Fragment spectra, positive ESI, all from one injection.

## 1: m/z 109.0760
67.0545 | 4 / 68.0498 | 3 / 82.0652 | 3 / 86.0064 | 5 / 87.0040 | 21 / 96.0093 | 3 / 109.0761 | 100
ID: Likely formula C6H8N2 ([M+H]+, ion C6H9N2+). RT = 8.7 min

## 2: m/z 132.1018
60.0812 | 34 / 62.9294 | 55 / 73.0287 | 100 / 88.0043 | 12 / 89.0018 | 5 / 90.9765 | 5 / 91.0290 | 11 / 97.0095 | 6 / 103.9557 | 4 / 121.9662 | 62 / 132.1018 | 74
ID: Likely formula C6H14NO2 ([M]+, ion C6H14NO2+). RT = 8.8 min

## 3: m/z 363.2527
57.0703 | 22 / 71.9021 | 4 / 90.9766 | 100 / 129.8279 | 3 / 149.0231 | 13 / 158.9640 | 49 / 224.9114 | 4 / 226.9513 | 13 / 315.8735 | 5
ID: Ion formula C20H36NaO4+; adduct and structure open. Some main peaks are unassigned, so the spectrum may be mixed. RT = 8.6 min

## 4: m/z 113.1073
58.0656 | 85 (C3H8N+ (C3H5N lost)) / 64.9604 | 6 / 69.0449 | 17 (C3H5N2+ (C3H8 lost)) / 72.0811 | 6 (C4H10N+ (C2H3N lost)) / 72.9376 | 7 / 73.9196 | 5 / 79.0000 | 5 / 83.0604 | 12 (C4H7N2+ (C2H6 lost)) / 85.0761 | 18 (C4H9N2+ (C2H4 lost)) / 95.0604 | 7 / 113.1072 | 100 (C6H13N2+ (precursor))
ID: Likely formula C6H12N2 ([M+H]+, ion C6H13N2+). Likely class: Organonitrogen compounds. Confidence 0.80. RT = 8.9 min.
Possible structures for C6H13N2 [M]+ (probability): cyanomethyl-ethyl-dimethylazanium, CC[N+](C)(C)CC#N, p=15% | none of these, p=85%

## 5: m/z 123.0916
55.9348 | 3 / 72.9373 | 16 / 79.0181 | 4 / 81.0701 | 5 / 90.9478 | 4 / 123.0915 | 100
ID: Ion formula C7H11N2+; adduct and structure open. This scan alone may not settle the call. RT = 8.8 min

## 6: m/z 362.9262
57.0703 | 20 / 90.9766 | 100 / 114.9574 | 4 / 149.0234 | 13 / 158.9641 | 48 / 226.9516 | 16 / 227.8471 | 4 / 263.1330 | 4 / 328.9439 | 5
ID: Likely salt cluster ion: C5H5O10Na6+. Confidence 0.94. RT = 8.6 min

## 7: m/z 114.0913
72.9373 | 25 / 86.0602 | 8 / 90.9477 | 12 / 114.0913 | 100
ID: Likely formula C6H11NO ([M+H]+, ion C6H12NO+). RT = 8.7 min

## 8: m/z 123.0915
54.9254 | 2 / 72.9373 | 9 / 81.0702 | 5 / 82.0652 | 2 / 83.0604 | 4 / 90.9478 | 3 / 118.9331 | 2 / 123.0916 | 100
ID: Ion formula C7H11N2+; adduct and structure open. This scan alone may not settle the call. RT = 9.1 min

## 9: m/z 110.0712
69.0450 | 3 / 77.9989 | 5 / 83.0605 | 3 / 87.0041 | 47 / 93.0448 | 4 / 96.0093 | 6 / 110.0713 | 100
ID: Likely formula C5H7N3 ([M+H]+, ion C5H8N3+). RT = 8.8 min

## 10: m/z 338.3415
55.0547 | 22 (C4H7+) / 57.0703 | 50 (C4H9+) / 69.0701 | 65 (C5H9+) / 71.0858 | 36 (C5H11+) / 81.0700 | 42 (C6H9+) / 83.0856 | 69 (C6H11+) / 85.1012 | 22 (C6H13+) / 95.0855 | 45 (C7H11+) / 97.1011 | 66 (C7H13+) / 109.1011 | 32 (C8H13+) / 111.1167 | 33 (C8H15+) / 114.0912 | 23 (C6H12NO+) / 121.1011 | 28 (C9H13+) / 135.1167 | 34 (C10H15+) / 149.1324 | 23 (C11H17+) / 303.3043 | 32 (C22H39+ (H2O + NH3 lost)) / 321.3151 | 35 (C22H41O+ (NH3 lost)) / 338.3414 | 100 (C22H44NO+ (precursor))
ID: Likely formula C22H43NO ([M+H]+, ion C22H44NO+). Likely class: Fatty Acyls. Confidence 0.95. RT = 9.1 min

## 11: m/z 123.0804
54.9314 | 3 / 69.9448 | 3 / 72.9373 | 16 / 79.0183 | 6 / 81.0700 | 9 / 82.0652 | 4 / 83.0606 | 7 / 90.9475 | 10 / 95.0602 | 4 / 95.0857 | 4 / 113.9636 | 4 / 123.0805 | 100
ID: Likely formula C8H10O ([M+H]+, ion C8H11O+). RT = 8.9 min

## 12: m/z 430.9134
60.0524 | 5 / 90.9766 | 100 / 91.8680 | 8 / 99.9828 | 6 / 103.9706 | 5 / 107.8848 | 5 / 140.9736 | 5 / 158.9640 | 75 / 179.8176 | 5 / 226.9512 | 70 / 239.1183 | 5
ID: Likely salt cluster ion: C6H6O12Na7+. Confidence 0.84. RT = 9.1 min

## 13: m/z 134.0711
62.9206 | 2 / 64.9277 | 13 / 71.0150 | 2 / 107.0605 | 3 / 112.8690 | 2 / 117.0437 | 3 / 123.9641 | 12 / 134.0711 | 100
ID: Ion formula C7H8N3+; adduct and structure open. RT = 8.8 min

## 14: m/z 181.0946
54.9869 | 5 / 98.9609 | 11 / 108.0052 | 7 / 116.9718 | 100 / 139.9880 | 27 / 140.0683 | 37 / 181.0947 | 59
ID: Ion formula probably C7H14N2NaO2+. Some main peaks are unassigned, so the spectrum may be mixed. RT = 8.6 min

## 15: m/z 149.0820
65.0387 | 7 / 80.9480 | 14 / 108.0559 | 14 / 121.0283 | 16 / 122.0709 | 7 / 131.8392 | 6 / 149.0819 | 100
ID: Ion formula C7H9N4+; adduct and structure open. RT = 8.5 min

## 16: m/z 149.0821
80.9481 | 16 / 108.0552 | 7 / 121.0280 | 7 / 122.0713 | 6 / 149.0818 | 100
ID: Ion formula C7H9N4+; adduct and structure open. This scan alone may not settle the call. RT = 8.9 min

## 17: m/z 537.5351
281.2950 | 27 (C18H37N2+) / 282.2789 | 100 (C18H36NO+) / 299.3057 | 24 (C18H39N2O+) / 537.5342 | 4 (C34H69N2O2+ (precursor))
ID: [M+H]+ of C34H68N2O2; probably N-[2-(hexadecanoylamino)ethyl]hexadecanamide, CCCCCCCCCCCCCCCC(=O)NCCNC(=O)CCCCCCCCCCCCCCC or a near isomer. Confidence 0.73. RT = 8.9 min.
Possible structures for C34H68N2O2 [M+H]+ (probability): N-[2-(hexadecanoylamino)ethyl]hexadecanamide, CCCCCCCCCCCCCCCC(=O)NCCNC(=O)CCCCCCCCCCCCCCC, p=73% | 2-hexyl-N-[2-(2-hexyldecanoylamino)ethyl]decanamide, CCCCCCCCC(CCCCCC)C(=O)NCCNC(=O)C(CCCCCC)CCCCCCCC, p=4% | none of these, p=23%

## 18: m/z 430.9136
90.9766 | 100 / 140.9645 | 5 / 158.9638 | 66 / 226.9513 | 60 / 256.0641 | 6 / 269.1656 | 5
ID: Likely salt cluster ion: C6H6O12Na7+. Confidence 0.84. RT = 8.7 min

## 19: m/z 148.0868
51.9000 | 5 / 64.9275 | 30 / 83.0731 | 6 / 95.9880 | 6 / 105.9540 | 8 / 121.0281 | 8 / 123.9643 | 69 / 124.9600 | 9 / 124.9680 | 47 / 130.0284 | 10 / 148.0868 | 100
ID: Ion formula C8H10N3+; adduct and structure open. This scan alone may not settle the call. Some main peaks are unassigned, so the spectrum may be mixed. RT = 8.7 min

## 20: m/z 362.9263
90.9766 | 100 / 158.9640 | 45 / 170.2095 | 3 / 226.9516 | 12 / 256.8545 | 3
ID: Likely salt cluster ion: C5H5O10Na6+. Confidence 0.94. RT = 9.0 min

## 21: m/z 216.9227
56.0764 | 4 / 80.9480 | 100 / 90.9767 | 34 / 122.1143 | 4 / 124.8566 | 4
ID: Likely inorganic or metal-containing ion. Confidence 0.65. RT = 8.9 min

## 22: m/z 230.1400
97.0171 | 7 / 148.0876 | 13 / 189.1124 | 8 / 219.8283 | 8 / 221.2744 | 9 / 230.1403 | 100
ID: Ion formula C12H16N5+; adduct and structure open. This scan alone may not settle the call. RT = 8.5 min

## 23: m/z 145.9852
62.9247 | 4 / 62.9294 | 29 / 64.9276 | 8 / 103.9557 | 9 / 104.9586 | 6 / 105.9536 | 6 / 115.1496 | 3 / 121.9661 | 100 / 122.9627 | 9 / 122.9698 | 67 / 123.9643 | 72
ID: Likely inorganic or metal-containing ion. Confidence 0.80. RT = 8.8 min

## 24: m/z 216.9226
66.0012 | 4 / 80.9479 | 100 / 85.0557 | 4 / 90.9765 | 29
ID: Likely salt cluster ion: C2O2ClF3Na3+. Confidence 0.97. RT = 8.5 min

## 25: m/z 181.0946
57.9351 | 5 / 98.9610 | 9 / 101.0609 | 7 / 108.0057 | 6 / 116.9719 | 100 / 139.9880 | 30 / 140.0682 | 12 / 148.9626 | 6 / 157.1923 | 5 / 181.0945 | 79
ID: Ion formula probably C7H14N2NaO2+. Some main peaks are unassigned, so the spectrum may be mixed. RT = 9.0 min

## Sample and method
Source given for the study: environmental samples
Acquired on: Q Exactive
Run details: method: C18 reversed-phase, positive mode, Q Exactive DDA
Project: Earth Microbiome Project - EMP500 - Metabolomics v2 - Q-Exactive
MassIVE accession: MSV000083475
